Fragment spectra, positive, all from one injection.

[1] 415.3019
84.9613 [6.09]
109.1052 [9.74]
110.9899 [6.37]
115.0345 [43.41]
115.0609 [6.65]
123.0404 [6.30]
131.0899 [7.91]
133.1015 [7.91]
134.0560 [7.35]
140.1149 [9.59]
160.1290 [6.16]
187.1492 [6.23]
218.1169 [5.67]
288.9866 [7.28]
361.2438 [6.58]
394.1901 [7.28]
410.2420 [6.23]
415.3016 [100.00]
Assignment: The ion is C21H44NaO6+. A better scan would help confirm this. Eluted at 395 s.

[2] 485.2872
98.9844 [4.83] H4O4P+
140.0643 [2.14]
143.9734 [2.26]
155.0104 [13.01] C3H8O5P+
183.1020 [2.32]
184.0335 [1.97]
184.0715 [3.81]
197.1183 [16.87]
211.1345 [3.95]
221.2294 [3.93]
226.1773 [1.94]
239.2359 [3.45]
257.2467 [2.24]
266.0857 [2.07]
275.2522 [2.80]
313.2722 [100.00] C19H37O3+
314.2763 [31.74]
389.0267 [1.86]
Assignment: Probably LPG 16:0, C22H45O9P, as [M+H]+. Eluted at 406 s.

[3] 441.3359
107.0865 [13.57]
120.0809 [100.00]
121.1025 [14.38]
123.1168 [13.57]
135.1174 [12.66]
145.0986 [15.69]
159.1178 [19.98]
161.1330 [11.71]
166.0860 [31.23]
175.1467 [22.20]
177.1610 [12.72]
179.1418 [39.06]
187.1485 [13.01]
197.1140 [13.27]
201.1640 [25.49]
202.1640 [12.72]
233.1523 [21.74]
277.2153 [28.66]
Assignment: Fragments with one fitting formula: 123.1168 C9H15+, 120.0809 C8H10N+. Commonly read as 120.0809 (phenylalanine immonium), though other structures fit. Eluted at 408 s.

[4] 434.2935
145.0999 [12.62]
147.1204 [9.92] C8H19S+
161.1290 [22.07]
162.1347 [5.45]
173.1344 [16.70]
179.0370 [24.33] C6H11O4S+
196.0613 [8.02]
199.1454 [5.89]
201.1642 [5.49] C15H21+
255.2108 [100.00] C19H27+
256.2140 [40.84]
273.2207 [74.32] C19H29O+
274.2234 [21.94]
311.2346 [8.42]
326.2683 [7.84] C19H36NO3+
375.7876 [5.94]
415.3185 [15.33]
416.3329 [6.38]
Assignment: The ion is C22H44NO5S+. A better scan would help confirm this. Eluted at 418 s.

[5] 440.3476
113.0705 [45.90] C5H9N2O+
114.0585 [11.43]
119.0830 [12.29]
121.1017 [16.98] C9H13+
135.1165 [11.40] C10H15+
145.1026 [10.50]
159.0770 [100.00] C6H11N2O3+
159.1141 [10.20]
161.1317 [11.35] C12H17+
175.1140 [11.51]
197.1203 [11.88] C14H15N+•
199.1517 [11.47]
231.1727 [10.39] C14H21N3+•
265.2513 [15.89] C18H33O+
283.2618 [58.40] C18H35O2+
284.2639 [16.60]
340.3205 [65.14] C21H42NO2+
423.3187 [14.51]
Assignment: C24H46N3O4+; most likely C24H45N3O4 as [M+H]+. No structure assigned. Class: Carboxylic acids and derivatives. Eluted at 419 s.

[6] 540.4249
87.0459 [5.25]
102.0517 [4.61]
102.0935 [12.66]
123.1150 [5.73]
157.0177 [4.17]
202.0115 [4.61]
216.9917 [3.98]
248.8978 [4.28]
283.2596 [40.19]
284.2615 [7.11]
310.1625 [4.17]
340.3201 [100.00] C21H42NO2+
341.3199 [19.98]
345.0104 [4.13]
366.3371 [4.32] C23H44NO2+
376.2313 [4.17]
415.9808 [5.29]
540.4221 [16.71] precursor
Assignment: Best ion formula, uncertain: C31H58NO6+. A better scan would help confirm this. Eluted at 429 s.

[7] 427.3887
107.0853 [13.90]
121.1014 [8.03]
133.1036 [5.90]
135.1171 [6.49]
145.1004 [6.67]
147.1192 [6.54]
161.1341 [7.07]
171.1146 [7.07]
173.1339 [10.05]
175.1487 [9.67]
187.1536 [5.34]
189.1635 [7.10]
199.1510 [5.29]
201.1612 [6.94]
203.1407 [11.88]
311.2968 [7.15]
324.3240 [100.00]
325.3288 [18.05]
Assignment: Best ion formula, uncertain: C25H51N2O3+. Eluted at 429 s.

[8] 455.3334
115.0361 [12.99] C3H8NaO3+
136.0725 [1.15]
144.0765 [2.15]
153.0919 [1.20]
167.0714 [1.08]
168.0800 [2.22]
170.0915 [0.96]
183.1002 [1.54]
363.2896 [1.78] C23H39O3+
380.3304 [1.61]
381.3260 [2.11]
390.3096 [1.11]
392.3313 [1.12]
418.3057 [1.29]
436.3185 [9.32]
437.3245 [4.31]
453.3430 [1.29]
455.3336 [100.00] precursor
Assignment: Best ion formula, uncertain: C24H48NaO6+. Eluted at 430 s.

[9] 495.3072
97.1003 [2.56]
98.9854 [35.94]
109.0972 [3.87]
116.9975 [2.70]
123.1187 [2.72]
155.0102 [100.00] C3H8O5P+
155.0664 [1.96]
156.0143 [3.65]
173.0201 [8.37] C3H10O6P+
197.1184 [14.31]
210.1249 [3.10]
211.1338 [26.56]
215.8930 [2.03]
225.0339 [2.05]
229.0483 [6.11]
294.9909 [2.44]
341.2996 [1.88]
414.1956 [1.94]
Assignment: The ion is C24H48O8P+. A better scan would help confirm this. Eluted at 430 s.

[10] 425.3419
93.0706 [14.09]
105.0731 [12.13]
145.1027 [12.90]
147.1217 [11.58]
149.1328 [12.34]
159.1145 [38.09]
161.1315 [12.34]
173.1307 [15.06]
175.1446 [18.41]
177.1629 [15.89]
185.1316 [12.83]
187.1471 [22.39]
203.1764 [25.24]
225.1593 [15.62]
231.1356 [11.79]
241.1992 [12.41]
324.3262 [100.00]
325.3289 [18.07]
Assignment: Best ion formula, uncertain: C29H45O2+. A better scan would help confirm this. Much of the strong signal is not assigned to this ion. Eluted at 431 s.

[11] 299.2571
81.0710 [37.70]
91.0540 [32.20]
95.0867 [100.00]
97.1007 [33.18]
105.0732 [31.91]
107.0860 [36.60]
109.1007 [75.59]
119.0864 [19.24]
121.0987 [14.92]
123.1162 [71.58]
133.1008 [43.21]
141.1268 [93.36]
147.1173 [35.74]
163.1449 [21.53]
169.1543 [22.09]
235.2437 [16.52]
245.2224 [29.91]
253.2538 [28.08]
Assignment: The ion is C18H35O3+. A better scan would help confirm this. Eluted at 435 s.

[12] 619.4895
321.2389 [100.00] C18H34NaO3+
322.2423 [19.34]
323.2452 [1.48]
475.9936 [1.08]
477.9890 [1.38]
540.0062 [4.31]
558.0158 [1.25]
Assignment: Best ion formula, uncertain: C36H68NaO6+. Eluted at 435 s.

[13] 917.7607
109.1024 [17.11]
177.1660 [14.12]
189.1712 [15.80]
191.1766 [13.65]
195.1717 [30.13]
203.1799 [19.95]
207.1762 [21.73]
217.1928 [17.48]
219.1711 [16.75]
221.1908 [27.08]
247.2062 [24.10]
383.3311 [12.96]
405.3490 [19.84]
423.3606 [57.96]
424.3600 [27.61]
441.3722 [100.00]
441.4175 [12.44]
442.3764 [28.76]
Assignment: Best ion formula, uncertain: C60H101O6+. A better scan would help confirm this. Eluted at 440 s.

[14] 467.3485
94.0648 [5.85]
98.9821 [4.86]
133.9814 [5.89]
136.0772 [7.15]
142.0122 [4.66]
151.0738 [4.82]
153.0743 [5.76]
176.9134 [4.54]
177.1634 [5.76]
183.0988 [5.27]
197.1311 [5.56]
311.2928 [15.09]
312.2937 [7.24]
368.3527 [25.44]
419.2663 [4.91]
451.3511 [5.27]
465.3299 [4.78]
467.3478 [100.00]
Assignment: The ion is C29H48NaO3+. This ion alone may not settle the call. Eluted at 449 s.

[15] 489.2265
93.0687 [3.14]
103.0557 [7.67]
105.0703 [100.00] C8H9+
105.1015 [2.50]
106.0723 [6.35]
111.0415 [4.68]
115.0528 [3.14]
119.0499 [11.16] C8H7O+
121.0494 [1.90]
121.0725 [3.85]
159.0812 [2.12]
173.1012 [2.28]
197.1147 [4.64]
249.1136 [11.33]
288.0498 [2.81]
305.2628 [1.90]
341.1748 [3.09]
402.2480 [2.40]
Assignment: Best ion formula, uncertain: C30H33O6+. This ion alone may not settle the call. Eluted at 452 s.

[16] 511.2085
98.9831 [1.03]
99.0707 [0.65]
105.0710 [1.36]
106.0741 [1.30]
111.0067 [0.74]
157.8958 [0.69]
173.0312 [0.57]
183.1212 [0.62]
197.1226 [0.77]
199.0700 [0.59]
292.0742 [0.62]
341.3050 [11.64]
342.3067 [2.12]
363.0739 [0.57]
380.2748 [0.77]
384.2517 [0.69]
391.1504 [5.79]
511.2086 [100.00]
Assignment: Best ion formula, uncertain: C30H32NaO6+. This ion alone may not settle the call. Eluted at 453 s.

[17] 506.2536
85.0336 [3.09]
93.0699 [2.59]
103.0536 [6.68] C8H7+
105.0701 [100.00] C8H9+
106.0741 [10.34]
111.0433 [3.44]
119.0493 [15.47] C8H7O+
121.0659 [16.39]
129.0558 [9.75]
131.0847 [5.12] C10H11+
142.0812 [2.21]
143.0865 [2.36]
185.0944 [3.58]
194.0882 [2.72]
205.0868 [2.63]
249.1113 [32.50] C14H17O4+
250.1133 [7.25]
465.3336 [6.94]
Assignment: [M+NH4]+ of C30H32O6; a weak lead is Cc1ccc(C2OCC(C3OC(c4ccc(C)cc4)OC4COC(c5ccc(C)cc5)OC43)O2)cc1 or something close to it. Eluted at 453 s.
Possible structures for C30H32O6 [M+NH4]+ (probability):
  Cc1ccc(C2OCC(C3OC(c4ccc(C)cc4)OC4COC(c5ccc(C)cc5)OC43)O2)cc1, p=0.19
  none of these, p=0.81

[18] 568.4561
102.0917 [8.03] C5H12NO+
123.1187 [12.94]
129.0920 [2.91]
311.2935 [29.20] C20H39O2+
312.2968 [5.71]
368.3513 [100.00] C23H46NO2+
369.3549 [22.08]
370.3546 [5.26]
394.3679 [6.73] C25H48NO2+
432.9939 [3.13]
461.2751 [3.51]
463.2563 [2.91]
468.2952 [3.13]
511.2765 [3.77]
513.3043 [2.94]
531.3294 [3.08]
549.3433 [3.58]
568.4521 [6.16] precursor
Assignment: C33H62NO6+; most likely C33H61NO6 as [M+H]+. No structure assigned. A better scan would help confirm this. Eluted at 458 s.
Possible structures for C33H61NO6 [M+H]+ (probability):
  CCCCCCCCCCCCCCCCCC(=O)OCCN1C(C)(C)CC(OC(=O)CCC(=O)O)CC1(C)C (in silico), p=0.18
  none of these, p=0.82

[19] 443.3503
107.0851 [11.96] C8H11+
109.0980 [10.52]
135.1152 [10.61]
136.0748 [7.71]
145.0999 [8.29]
147.1168 [18.84] C11H15+
149.0961 [21.62] C10H13O+
149.1299 [7.30]
151.0747 [100.00] C9H11O2+
152.0782 [15.49]
163.1121 [9.98] C11H15O+
175.1468 [15.94]
177.0965 [8.00]
189.1649 [16.89]
191.1072 [31.84] C12H15O2+
191.1765 [7.46]
201.1661 [13.42]
205.1224 [11.29] C13H17O2+
Assignment: The ion is C29H47O3+. A better scan would help confirm this. Eluted at 462 s.

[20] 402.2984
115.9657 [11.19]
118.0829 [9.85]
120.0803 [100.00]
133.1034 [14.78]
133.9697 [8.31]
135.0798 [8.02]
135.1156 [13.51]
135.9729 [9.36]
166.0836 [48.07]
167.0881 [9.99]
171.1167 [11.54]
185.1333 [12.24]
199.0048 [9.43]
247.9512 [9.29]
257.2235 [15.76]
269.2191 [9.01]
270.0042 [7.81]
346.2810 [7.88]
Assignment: Probably FA 16:1 amide of phenylalanine, C25H39NO3, as [M+H]+. Eluted at 466 s.

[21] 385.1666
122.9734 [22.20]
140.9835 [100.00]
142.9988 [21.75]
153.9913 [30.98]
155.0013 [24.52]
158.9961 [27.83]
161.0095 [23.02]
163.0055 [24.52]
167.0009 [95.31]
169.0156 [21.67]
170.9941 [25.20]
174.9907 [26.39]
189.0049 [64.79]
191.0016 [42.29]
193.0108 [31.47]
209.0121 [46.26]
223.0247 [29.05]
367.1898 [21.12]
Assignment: Likely metal adduct ion. Eluted at 468 s.

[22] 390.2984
117.9603 [10.89]
119.0887 [7.50]
120.0811 [100.00] C8H10N+
121.0837 [19.97]
123.0475 [9.95]
137.0615 [6.97]
149.0576 [7.20]
149.1273 [6.21]
149.9867 [8.90]
156.9816 [6.15]
161.0925 [6.73]
166.0858 [30.44] C9H12NO2+
192.9943 [6.15]
226.0872 [8.96]
246.9169 [9.01]
317.1962 [17.74]
327.9514 [6.79]
335.2068 [6.62]
Assignment: [M+H]+ of C24H39NO3; a weak lead is Phe-C15:0, CCCCCCCCCCCCCCC(=O)NC(Cc1ccccc1)C(=O)O or something close to it. Class: Carboxylic acids and derivatives. Eluted at 470 s.
Possible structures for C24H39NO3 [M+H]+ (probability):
  Phe-C15:0, CCCCCCCCCCCCCCC(=O)NC(Cc1ccccc1)C(=O)O, p=0.47
  none of these, p=0.53

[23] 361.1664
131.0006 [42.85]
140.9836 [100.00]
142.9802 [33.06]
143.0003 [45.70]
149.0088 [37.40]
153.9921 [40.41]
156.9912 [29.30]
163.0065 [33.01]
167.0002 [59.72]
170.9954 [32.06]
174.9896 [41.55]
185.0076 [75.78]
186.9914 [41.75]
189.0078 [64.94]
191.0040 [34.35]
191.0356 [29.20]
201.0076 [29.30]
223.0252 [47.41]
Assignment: Likely metal adduct ion. Eluted at 472 s.

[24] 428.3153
93.0704 [1.06]
95.0869 [2.34]
103.0552 [4.82]
105.0711 [1.00]
107.0506 [1.11]
109.1011 [1.54]
120.0811 [100.00] C8H10N+
121.0841 [10.42]
131.0521 [3.26]
149.0601 [3.27]
166.0862 [32.32] C9H12NO2+
167.0890 [1.66]
175.1477 [1.06]
177.1658 [1.39]
Assignment: Tentatively the lipid FA 18:2 amide of phenylalanine (C27H41NO3, [M+H]+). Eluted at 475 s.

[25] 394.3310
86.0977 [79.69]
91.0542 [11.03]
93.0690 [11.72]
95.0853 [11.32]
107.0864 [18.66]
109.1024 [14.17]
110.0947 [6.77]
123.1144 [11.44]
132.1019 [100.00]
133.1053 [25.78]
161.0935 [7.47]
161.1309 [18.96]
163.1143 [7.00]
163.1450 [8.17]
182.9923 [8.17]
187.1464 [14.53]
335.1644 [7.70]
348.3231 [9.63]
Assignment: Probably FA 18:2 amide of leucine, C24H43NO3, as [M+H]+. Eluted at 476 s.

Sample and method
Organism or sample type: Mus musculus
Mass spectrometer: impact
Sample: material: caecum tissue; method: C18 RP-UHPLC, Bruker Maxis Impact, positive ESI; extract: methanol-water (1:1); health: healthy
Dataset: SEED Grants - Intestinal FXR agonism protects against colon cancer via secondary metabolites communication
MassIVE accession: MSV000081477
